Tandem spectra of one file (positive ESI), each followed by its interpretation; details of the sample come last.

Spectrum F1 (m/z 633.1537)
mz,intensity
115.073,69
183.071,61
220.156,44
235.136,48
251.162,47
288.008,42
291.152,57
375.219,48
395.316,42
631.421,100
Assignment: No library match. Formula: undetermined. RT = 8.3 min

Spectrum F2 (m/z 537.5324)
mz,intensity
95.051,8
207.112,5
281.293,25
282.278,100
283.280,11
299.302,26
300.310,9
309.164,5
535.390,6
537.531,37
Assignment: Tentatively N-[2-(hexadecanoylamino)ethyl]hexadecanamide, CCCCCCCCCCCCCCCC(=O)NCCNC(=O)CCCCCCCCCCCCCCC or a related isomer (C34H68N2O2, [M+H]+). A better scan would help confirm this. RT = 8.3 min.
Assigned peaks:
281.293 = C18H37N2+
282.278 = C18H36NO+
537.531 = C34H69N2O2+ precursor
Chance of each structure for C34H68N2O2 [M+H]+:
N-[2-(hexadecanoylamino)ethyl]hexadecanamide, CCCCCCCCCCCCCCCC(=O)NCCNC(=O)CCCCCCCCCCCCCCC 0.63
not listed 0.37

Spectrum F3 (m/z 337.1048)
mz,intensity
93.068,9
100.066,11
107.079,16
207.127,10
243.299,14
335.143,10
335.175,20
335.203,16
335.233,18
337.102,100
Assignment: Ion formula probably C18H18NaO5+. A better scan would help confirm this. RT = 8.3 min

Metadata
MS platform: maXis
Run details: run type: blank
Dataset: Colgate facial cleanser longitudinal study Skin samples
Keywords: Facial cleanser, skin, temporal
